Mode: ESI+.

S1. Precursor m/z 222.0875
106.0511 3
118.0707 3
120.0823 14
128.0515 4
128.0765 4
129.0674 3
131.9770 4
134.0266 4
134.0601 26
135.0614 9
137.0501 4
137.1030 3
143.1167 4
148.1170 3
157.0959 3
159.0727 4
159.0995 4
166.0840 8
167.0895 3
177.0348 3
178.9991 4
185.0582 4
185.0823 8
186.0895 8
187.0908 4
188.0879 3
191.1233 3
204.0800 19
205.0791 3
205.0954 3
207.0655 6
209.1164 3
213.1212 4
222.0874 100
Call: Best ion formula, uncertain: C10H12N3O3+. Elutes at 1.4 min.

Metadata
Organism: Mus musculus
Mass spectrometer: maXis
Sample metadata: material: cecum; treatment: Streptococcus with saline
Project: CalTech murine model autism study
Tags: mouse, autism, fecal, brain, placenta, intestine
